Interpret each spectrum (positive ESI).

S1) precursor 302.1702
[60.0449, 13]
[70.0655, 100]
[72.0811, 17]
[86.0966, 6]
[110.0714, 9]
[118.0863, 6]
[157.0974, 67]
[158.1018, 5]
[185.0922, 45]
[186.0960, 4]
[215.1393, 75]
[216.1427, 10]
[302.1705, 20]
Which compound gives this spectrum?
[M+H]+ of C13H23N3O5; probably Ser-Pro-Val, CC(C)C(NC(=O)C1CCCN1C(=O)C(N)CO)C(=O)O or a near isomer. RT 0.5 min.
Annotated peaks: 60.0449 C2H6NO+ | 70.0655 C4H8N+ | 72.0811 C4H10N+ | 86.0966 C5H12N+ | 110.0714 C5H8N3+ | 118.0863 C5H12NO2+ | 157.0974 C7H13N2O2+ | 185.0922 C8H13N2O3+ | 215.1393 C10H19N2O3+ | 302.1705 C13H24N3O5+ (precursor)
Ranked candidates for C13H23N3O5 [M+H]+: Ser-Pro-Val, CC(C)C(NC(=O)C1CCCN1C(=O)C(N)CO)C(=O)O, p=0.72 | other, p=0.28

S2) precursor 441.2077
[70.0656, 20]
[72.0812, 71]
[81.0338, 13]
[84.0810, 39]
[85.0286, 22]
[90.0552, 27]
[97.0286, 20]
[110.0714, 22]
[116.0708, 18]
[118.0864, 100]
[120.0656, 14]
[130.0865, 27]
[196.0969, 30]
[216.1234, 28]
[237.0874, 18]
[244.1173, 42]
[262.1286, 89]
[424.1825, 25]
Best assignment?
Mass differences fit NH3 to 424.1825. Tentative formulas, best first: C17H33N2O11+ 0.86. Assuming C17H33N2O11+: assigned ions: 424.1825 C17H30NO11+, 262.1286 C11H20NO6+, 244.1173 C11H18NO5+, 237.0874 C11H13N2O4+, 216.1234 C10H18NO4+, 196.0969 C10H14NO3+, 130.0865 C6H12NO2+, 120.0656 C4H10NO3+, 118.0864 C5H12NO2+, 116.0708 C5H10NO2+, 97.0286 C5H5O2+, 90.0552 C3H8NO2+, 85.0286 C4H5O2+, 84.0810 C5H10N+, 81.0338 C5H5O+, 72.0812 C4H10N+, 70.0656 C4H8N+. RT 0.3 min.

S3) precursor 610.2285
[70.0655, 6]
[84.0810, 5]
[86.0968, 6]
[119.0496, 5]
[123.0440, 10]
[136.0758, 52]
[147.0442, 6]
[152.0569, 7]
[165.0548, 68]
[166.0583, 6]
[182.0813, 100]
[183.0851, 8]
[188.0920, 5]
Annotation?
Low-mass fragments fit 86.0968 C5H12N+, 84.0810 C5H10N+, 70.0655 C4H8N+. RT 0.4 min.

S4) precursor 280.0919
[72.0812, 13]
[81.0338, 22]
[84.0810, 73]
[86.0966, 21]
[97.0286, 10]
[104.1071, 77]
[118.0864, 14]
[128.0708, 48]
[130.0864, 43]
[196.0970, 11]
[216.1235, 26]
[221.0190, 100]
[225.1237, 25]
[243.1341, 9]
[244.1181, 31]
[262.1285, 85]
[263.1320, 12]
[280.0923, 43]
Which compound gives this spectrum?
Tentatively Glycero-3-phosphocholine, C[N+](C)(C)CCOP(=O)([O-])OCC(O)CO or a related isomer (C8H20NO6P, [M+Na]+). RT 0.3 min.
Annotated peaks: 72.0812 C4H10N+ | 81.0338 C5H5O+ | 84.0810 C5H10N+ | 86.0966 C5H12N+ | 97.0286 C5H5O2+ | 104.1071 C5H14NO+ | 118.0864 C5H12NO2+ | 128.0708 C6H10NO2+ | 130.0864 C6H12NO2+ | 221.0190 C5H11NaO6P+ | 280.0923 C8H20NNaO6P+ (precursor)
Ranked candidates for C8H20NO6P [M+Na]+: Glycero-3-phosphocholine, C[N+](C)(C)CCOP(=O)([O-])OCC(O)CO, p=0.17 | other, p=0.83

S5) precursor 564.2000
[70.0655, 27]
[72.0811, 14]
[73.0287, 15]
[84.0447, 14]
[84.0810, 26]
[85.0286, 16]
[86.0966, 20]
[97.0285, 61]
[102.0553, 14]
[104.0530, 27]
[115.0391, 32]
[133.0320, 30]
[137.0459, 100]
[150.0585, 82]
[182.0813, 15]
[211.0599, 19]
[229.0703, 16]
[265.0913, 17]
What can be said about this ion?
Low-mass fragments fit 115.0391 C5H7O3+, 102.0553 C4H8NO2+, 86.0966 C5H12N+, 85.0286 C4H5O2+, 84.0810 C5H10N+, 84.0447 C4H6NO+, 73.0287 C3H5O2+, 72.0811 C4H10N+, 70.0655 C4H8N+. Commonly read as 86.0966 (leucine or isoleucine immonium), 84.0810 (lysine or pipecolate immonium), 70.0655 (proline immonium), though other structures fit. RT 0.4 min.

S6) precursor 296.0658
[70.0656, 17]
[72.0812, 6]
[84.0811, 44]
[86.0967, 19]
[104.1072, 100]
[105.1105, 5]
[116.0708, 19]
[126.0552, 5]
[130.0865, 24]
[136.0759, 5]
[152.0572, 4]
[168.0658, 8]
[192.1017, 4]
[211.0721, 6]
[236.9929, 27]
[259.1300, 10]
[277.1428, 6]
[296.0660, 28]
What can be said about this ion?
Tentative composition C8H20KNO6P+. Another ion of the same compound would help confirm this. RT 0.3 min.
Annotated peaks: 70.0656 C4H8N+ | 72.0812 C4H10N+ | 84.0811 C5H10N+ | 86.0967 C5H12N+ | 104.1072 C5H14NO+ | 116.0708 C5H10NO2+ | 126.0552 C6H8NO2+ | 130.0865 C6H12NO2+ | 136.0759 C8H10NO+ | 168.0658 C8H10NO3+ | 211.0721 C7H16O5P+ | 236.9929 C5H11KO6P+ | 296.0660 C8H20KNO6P+ (precursor)

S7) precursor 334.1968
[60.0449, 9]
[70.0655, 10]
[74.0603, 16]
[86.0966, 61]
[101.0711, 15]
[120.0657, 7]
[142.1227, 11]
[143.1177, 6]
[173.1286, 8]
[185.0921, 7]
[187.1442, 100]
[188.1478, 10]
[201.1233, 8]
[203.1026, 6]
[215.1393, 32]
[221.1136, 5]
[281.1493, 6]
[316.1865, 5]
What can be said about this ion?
Tentatively Leu-Thr-Thr, CC(C)CC(N)C(=O)NC(C(=O)NC(C(=O)O)C(C)O)C(C)O or a related isomer (C14H27N3O6, [M+H]+). RT 0.6 min.
Annotated peaks: 60.0449 C2H6NO+ | 70.0655 C4H8N+ | 74.0603 C3H8NO+ | 86.0966 C5H12N+ | 101.0711 C4H9N2O+ | 120.0657 C4H10NO3+ | 142.1227 C8H16NO+ | 143.1177 C7H15N2O+ | 173.1286 C8H17N2O2+ | 185.0921 C8H13N2O3+ | 187.1442 C9H19N2O2+ | 201.1233 C9H17N2O3+ | 203.1026 C8H15N2O4+ | 215.1393 C10H19N2O3+ | 221.1136 C8H17N2O5+ | 281.1493 C14H21N2O4+ | 316.1865 C14H26N3O5+
Ranked candidates for C14H27N3O6 [M+H]+: Leu-Thr-Thr, CC(C)CC(N)C(=O)NC(C(=O)NC(C(=O)O)C(C)O)C(C)O, p=0.28 | Ile-Thr-Thr, CCC(C)C(N)C(=O)NC(C(=O)NC(C(=O)O)C(C)O)C(C)O, p=0.08 | other, p=0.64

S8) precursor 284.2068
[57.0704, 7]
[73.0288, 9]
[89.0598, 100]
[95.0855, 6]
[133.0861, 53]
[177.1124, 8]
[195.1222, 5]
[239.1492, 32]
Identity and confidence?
[M+NH4]+ of C12H26O6; best candidate, uncertain: 3,6,9,12,15-Pentaoxaheptadecan-1-ol, CCOCCOCCOCCOCCOCCO. RT 0.2 min.
Annotated peaks: 57.0704 C4H9+ | 73.0288 C3H5O2+ | 89.0598 C4H9O2+ | 95.0855 C7H11+ | 133.0861 C6H13O3+ | 195.1222 C8H19O5+ | 239.1492 C10H23O6+
Ranked candidates for C12H26O6 [M+NH4]+: 3,6,9,12,15-Pentaoxaheptadecan-1-ol, CCOCCOCCOCCOCCOCCO, p=0.54 | other, p=0.46

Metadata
Organism: Mus musculus
MS platform: QExactive
Sample metadata: material: feces; strain: DBA/2J; time: 2 weeks
Dataset: Mouse Paroxetine administration
Tags: fecal metabolome, paroxetine, mouse
MassIVE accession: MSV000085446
